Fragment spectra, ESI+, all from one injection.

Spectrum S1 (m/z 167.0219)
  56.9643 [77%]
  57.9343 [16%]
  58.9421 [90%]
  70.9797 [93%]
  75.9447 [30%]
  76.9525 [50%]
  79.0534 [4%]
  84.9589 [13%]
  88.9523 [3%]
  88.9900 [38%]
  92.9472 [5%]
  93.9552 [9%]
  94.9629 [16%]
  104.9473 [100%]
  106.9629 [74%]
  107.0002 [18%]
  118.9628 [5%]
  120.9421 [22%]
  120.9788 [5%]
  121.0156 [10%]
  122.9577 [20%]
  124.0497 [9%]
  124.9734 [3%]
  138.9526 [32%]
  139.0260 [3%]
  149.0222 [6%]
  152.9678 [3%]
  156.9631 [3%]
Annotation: Likely inorganic or metal-containing ion. tR 830 s.

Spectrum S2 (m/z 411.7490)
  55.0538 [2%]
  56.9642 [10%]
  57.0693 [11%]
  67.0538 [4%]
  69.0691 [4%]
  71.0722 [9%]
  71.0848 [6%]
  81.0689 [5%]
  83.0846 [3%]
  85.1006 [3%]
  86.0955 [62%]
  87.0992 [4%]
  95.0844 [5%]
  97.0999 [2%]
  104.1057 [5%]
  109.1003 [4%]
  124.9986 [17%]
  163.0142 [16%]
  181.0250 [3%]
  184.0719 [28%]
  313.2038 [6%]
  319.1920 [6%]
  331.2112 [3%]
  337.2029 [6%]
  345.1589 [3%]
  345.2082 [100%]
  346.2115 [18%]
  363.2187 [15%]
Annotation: Fragments with one fitting formula: 104.1057 C5H14NO+, 86.0955 C5H12N+, 81.0689 C6H9+, 71.0848 C5H11+, 57.0693 C4H9+. No formula scored well. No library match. tR 833 s.

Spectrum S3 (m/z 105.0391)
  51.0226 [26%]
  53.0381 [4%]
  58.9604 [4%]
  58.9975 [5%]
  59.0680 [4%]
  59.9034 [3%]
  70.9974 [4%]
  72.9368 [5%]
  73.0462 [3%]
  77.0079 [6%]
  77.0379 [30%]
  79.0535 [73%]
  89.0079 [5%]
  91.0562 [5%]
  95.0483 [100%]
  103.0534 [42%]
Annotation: No formula scored well. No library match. tR 839 s.

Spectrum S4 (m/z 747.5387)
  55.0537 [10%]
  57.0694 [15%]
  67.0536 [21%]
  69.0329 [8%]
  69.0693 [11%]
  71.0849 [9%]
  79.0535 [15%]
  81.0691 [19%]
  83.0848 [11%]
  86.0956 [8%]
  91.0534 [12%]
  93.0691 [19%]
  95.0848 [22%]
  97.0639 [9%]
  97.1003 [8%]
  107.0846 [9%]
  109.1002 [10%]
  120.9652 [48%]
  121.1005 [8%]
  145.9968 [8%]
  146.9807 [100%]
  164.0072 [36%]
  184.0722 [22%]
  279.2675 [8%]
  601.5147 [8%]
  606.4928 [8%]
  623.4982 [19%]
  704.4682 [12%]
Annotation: Fragments with one fitting formula: 121.1005 C9H13+, 109.1002 C8H13+, 107.0846 C8H11+, 97.1003 C7H13+, 97.0639 C6H9O+, 95.0848 C7H11+, 93.0691 C7H9+, 91.0534 C7H7+, 86.0956 C5H12N+, 83.0848 C6H11+, 81.0691 C6H9+, 79.0535 C6H7+, 71.0849 C5H11+, 69.0693 C5H9+, 69.0329 C4H5O+, 67.0536 C5H7+, 57.0694 C4H9+, 55.0537 C4H7+. No formula scored well. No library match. tR 840 s.

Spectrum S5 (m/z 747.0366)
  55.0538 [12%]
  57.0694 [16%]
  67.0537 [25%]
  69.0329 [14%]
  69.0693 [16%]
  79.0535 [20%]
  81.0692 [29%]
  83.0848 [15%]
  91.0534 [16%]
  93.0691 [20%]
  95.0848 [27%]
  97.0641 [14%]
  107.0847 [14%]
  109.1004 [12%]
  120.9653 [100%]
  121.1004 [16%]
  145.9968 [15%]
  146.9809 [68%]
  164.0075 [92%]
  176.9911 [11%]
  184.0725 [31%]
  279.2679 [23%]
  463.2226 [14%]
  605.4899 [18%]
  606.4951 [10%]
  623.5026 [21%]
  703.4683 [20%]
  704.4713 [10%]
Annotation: Fragments with one fitting formula: 121.1004 C9H13+, 109.1004 C8H13+, 107.0847 C8H11+, 97.0641 C6H9O+, 95.0848 C7H11+, 93.0691 C7H9+, 91.0534 C7H7+, 83.0848 C6H11+, 81.0692 C6H9+, 79.0535 C6H7+, 69.0693 C5H9+, 69.0329 C4H5O+, 67.0537 C5H7+, 57.0694 C4H9+, 55.0538 C4H7+. No formula scored well. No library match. tR 841 s.

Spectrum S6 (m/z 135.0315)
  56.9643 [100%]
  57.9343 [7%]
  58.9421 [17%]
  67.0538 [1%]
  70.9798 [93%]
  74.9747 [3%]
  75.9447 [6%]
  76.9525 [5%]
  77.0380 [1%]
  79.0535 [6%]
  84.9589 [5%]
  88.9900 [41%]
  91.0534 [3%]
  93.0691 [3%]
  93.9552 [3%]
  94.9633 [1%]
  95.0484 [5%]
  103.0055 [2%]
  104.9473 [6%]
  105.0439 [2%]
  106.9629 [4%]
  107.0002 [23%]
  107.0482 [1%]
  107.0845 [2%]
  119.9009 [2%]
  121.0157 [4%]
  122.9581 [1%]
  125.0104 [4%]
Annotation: Precursor loses C2H4 to 107.0002, C2H6O to 88.9900. No formula scored well. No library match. tR 842 s.

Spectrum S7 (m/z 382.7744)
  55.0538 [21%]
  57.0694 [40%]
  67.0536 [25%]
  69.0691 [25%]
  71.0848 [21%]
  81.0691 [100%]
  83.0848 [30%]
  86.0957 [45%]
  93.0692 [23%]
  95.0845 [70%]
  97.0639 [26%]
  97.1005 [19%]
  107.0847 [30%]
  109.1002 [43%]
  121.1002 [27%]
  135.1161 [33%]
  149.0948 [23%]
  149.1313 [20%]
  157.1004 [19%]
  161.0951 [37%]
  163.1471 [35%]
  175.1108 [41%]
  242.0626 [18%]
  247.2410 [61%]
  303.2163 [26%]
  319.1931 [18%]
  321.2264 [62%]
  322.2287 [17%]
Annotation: Fragments with one fitting formula: 163.1471 C12H19+, 157.1004 C12H13+, 149.1313 C11H17+, 149.0948 C10H13O+, 135.1161 C10H15+, 121.1002 C9H13+, 109.1002 C8H13+, 107.0847 C8H11+, 97.1005 C7H13+, 97.0639 C6H9O+, 95.0845 C7H11+, 93.0692 C7H9+, 86.0957 C5H12N+, 83.0848 C6H11+, 81.0691 C6H9+, 71.0848 C5H11+, 69.0691 C5H9+, 67.0536 C5H7+, 57.0694 C4H9+, 55.0538 C4H7+. No formula scored well. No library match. tR 849 s.

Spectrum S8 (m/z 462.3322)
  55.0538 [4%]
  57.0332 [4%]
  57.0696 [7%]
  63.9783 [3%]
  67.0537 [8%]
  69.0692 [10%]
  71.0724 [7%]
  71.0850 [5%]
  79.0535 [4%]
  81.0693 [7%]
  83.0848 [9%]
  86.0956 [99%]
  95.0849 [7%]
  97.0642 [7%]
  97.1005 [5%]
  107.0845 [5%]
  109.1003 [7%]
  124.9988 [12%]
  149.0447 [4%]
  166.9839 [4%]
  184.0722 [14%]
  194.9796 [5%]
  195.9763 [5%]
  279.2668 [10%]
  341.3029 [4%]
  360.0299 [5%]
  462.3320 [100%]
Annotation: Fragments with one fitting formula: 109.1003 C8H13+, 97.1005 C7H13+, 97.0642 C6H9O+, 95.0849 C7H11+, 86.0956 C5H12N+, 83.0848 C6H11+, 81.0693 C6H9+, 71.0850 C5H11+, 69.0692 C5H9+, 67.0537 C5H7+, 57.0696 C4H9+. Ranked ion formulas (unconfirmed): C24H49NO5P+ (89% of fragment height). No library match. tR 850 s.

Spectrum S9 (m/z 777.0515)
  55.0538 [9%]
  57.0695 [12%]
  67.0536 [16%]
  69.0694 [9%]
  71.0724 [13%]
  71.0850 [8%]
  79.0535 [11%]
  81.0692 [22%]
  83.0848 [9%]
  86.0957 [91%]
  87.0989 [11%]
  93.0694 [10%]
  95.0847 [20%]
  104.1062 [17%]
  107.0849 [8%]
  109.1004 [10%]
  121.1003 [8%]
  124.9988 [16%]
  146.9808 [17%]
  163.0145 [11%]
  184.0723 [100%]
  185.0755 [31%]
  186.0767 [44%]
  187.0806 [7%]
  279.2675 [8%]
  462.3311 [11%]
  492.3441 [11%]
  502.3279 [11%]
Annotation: Fragments with one fitting formula: 121.1003 C9H13+, 109.1004 C8H13+, 107.0849 C8H11+, 104.1062 C5H14NO+, 95.0847 C7H11+, 93.0694 C7H9+, 86.0957 C5H12N+, 83.0848 C6H11+, 81.0692 C6H9+, 79.0535 C6H7+, 71.0850 C5H11+, 69.0694 C5H9+, 67.0536 C5H7+, 57.0695 C4H9+, 55.0538 C4H7+. No formula scored well. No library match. tR 851 s.

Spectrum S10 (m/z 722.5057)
  55.0538 [10%] (C4H7+)
  57.0694 [11%] (C4H9+)
  67.0537 [29%] (C5H7+)
  69.0329 [13%] (C4H5O+)
  69.0693 [16%] (C5H9+)
  71.0851 [6%] (C5H11+)
  79.0536 [12%] (C6H7+)
  81.0692 [30%] (C6H9+)
  83.0848 [17%] (C6H11+)
  93.0690 [13%] (C7H9+)
  95.0848 [25%] (C7H11+)
  97.0640 [17%] (C6H9O+)
  97.1005 [8%] (C7H13+)
  107.0850 [9%] (C8H11+)
  109.1005 [15%] (C8H13+)
  120.9652 [100%]
  121.1005 [9%] (C9H13+)
  123.1156 [5%] (C9H15+)
  135.1157 [9%] (C10H15+)
  145.9966 [11%] (C2H6NNaO3P+)
  164.0072 [85%] (C2H8NNaO4P+)
  176.9912 [8%] (C3H7NaO5P+)
  279.2674 [30%]
  439.2202 [14%] (C21H37NaO6P+)
  559.5078 [7%]
  581.4874 [10%]
  679.4649 [25%]
  722.5059 [11%] (C39H74NNaO7P+ (precursor))
Annotation: Ion formula C39H74NNaO7P+; adduct and structure open. tR 853 s.

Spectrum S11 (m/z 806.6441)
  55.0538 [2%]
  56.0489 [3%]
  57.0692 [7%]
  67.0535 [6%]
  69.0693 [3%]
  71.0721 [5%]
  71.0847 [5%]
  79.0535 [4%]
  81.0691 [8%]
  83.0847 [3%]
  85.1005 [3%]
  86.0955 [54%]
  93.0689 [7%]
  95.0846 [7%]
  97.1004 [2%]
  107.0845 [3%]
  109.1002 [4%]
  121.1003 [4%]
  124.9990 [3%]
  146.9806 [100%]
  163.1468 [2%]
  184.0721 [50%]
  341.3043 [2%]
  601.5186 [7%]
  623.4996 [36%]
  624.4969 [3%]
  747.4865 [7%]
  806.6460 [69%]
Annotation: Fragments with one fitting formula: 95.0846 C7H11+, 93.0689 C7H9+, 86.0955 C5H12N+, 81.0691 C6H9+, 71.0847 C5H11+, 67.0535 C5H7+, 57.0692 C4H9+. No formula scored well. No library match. tR 853 s.

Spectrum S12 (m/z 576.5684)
  55.0539 [2%]
  57.0694 [6%] (C4H9+)
  67.0536 [6%] (C5H7+)
  69.0693 [3%]
  71.0849 [3%]
  73.0461 [3%]
  79.0535 [2%]
  81.0691 [8%] (C6H9+)
  82.0642 [4%]
  83.0850 [3%]
  85.1004 [2%]
  93.0688 [2%]
  95.0847 [5%] (C7H11+)
  97.1003 [2%]
  109.1003 [4%] (C8H13+)
  121.1004 [4%]
  123.1157 [2%]
  135.1156 [2%]
  224.2360 [11%] (C15H30N+)
  236.2361 [100%] (C16H30N+)
  236.2637 [3%]
  236.2767 [2%]
  239.0934 [4%]
  254.2464 [15%] (C16H32NO+)
  299.0605 [3%]
  340.3557 [2%]
  355.0682 [4%]
  461.5383 [2%]
Annotation: Ion C38H74NO2+, likely [M+H-H2O]+ of C38H75NO3; structure open. tR 857 s.

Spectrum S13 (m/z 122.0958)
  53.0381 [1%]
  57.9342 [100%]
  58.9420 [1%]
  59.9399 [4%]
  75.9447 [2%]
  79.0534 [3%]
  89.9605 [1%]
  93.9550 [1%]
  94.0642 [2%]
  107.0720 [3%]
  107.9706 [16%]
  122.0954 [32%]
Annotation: Tentative composition C8H12N+. Some main peaks are unassigned, so the spectrum may be mixed. tR 859 s.

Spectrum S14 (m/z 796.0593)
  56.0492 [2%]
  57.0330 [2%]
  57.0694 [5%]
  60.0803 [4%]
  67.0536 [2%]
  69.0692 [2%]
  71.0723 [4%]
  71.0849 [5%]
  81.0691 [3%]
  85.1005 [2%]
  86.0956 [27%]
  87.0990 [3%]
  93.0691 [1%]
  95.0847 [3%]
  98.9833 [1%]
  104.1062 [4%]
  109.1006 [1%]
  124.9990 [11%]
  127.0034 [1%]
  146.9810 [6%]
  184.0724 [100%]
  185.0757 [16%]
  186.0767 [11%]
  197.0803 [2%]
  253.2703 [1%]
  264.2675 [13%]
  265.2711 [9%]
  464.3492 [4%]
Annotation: Fragments with one fitting formula: 86.0956 C5H12N+, 57.0694 C4H9+. No formula scored well. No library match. tR 862 s.

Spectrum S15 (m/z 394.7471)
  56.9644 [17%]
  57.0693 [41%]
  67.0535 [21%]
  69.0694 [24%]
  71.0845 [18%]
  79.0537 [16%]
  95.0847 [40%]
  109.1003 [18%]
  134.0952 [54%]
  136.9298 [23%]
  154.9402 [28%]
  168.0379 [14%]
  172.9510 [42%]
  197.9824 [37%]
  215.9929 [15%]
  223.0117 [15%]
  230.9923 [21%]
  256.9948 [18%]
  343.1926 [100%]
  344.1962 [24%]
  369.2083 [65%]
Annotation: Fragments with one fitting formula: 134.0952 C9H12N+, 109.1003 C8H13+, 95.0847 C7H11+, 79.0537 C6H7+, 71.0845 C5H11+, 69.0694 C5H9+, 67.0535 C5H7+, 57.0693 C4H9+. No formula scored well. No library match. tR 863 s.

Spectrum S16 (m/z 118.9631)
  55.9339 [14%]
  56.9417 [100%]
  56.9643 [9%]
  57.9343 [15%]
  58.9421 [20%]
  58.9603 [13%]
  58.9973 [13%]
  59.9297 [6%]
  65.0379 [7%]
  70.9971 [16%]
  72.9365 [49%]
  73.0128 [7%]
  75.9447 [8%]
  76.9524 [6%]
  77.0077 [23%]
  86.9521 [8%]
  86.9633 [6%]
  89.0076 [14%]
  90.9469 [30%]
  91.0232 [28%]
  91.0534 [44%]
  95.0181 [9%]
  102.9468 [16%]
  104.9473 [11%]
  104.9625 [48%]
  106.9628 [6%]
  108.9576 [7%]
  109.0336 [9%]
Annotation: Likely inorganic or metal-containing ion. tR 864 s.

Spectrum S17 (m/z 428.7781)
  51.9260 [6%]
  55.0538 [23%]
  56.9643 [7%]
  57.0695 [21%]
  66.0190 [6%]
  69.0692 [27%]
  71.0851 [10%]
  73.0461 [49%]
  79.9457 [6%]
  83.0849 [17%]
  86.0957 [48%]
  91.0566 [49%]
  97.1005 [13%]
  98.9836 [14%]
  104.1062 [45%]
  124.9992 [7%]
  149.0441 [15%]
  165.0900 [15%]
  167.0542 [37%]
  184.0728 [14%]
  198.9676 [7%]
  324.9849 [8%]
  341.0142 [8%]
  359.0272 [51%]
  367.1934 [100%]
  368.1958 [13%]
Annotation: Fragments with one fitting formula: 165.0900 C10H13O2+, 104.1062 C5H14NO+, 97.1005 C7H13+, 86.0957 C5H12N+, 83.0849 C6H11+, 71.0851 C5H11+, 69.0692 C5H9+, 57.0695 C4H9+, 55.0538 C4H7+. No formula scored well. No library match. tR 865 s.

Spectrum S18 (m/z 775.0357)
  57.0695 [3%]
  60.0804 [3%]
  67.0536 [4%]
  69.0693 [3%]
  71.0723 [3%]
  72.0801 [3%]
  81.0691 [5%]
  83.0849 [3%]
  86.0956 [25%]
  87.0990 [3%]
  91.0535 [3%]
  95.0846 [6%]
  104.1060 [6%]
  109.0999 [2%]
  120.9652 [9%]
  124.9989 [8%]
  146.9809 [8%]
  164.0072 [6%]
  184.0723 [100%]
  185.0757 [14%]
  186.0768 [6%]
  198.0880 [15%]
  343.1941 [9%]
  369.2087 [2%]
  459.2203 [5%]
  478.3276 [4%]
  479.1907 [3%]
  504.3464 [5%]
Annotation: Fragments with one fitting formula: 104.1060 C5H14NO+, 95.0846 C7H11+, 86.0956 C5H12N+. No formula scored well. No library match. tR 867 s.

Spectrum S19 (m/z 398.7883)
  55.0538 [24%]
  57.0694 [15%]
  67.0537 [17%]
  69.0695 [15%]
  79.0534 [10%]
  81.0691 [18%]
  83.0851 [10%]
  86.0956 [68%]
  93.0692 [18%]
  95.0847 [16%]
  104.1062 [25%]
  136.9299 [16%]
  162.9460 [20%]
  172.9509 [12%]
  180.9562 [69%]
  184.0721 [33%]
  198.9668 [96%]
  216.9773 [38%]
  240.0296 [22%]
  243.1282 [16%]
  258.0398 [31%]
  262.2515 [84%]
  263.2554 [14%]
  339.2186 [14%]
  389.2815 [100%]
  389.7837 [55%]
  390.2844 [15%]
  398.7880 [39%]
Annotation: Fragments with one fitting formula: 104.1062 C5H14NO+, 95.0847 C7H11+, 93.0692 C7H9+, 86.0956 C5H12N+, 83.0851 C6H11+, 81.0691 C6H9+, 79.0534 C6H7+, 69.0695 C5H9+, 67.0537 C5H7+, 57.0694 C4H9+, 55.0538 C4H7+. No formula scored well. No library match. tR 870 s.

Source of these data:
MS platform: Orbitrap Fusion Lumos
Run type: blank
Method: C18 HSS T3, positive mode
Study: RM 8231 Frozen Human Plasma Suite for Metabolomics (Fusion Lumos)
Accession: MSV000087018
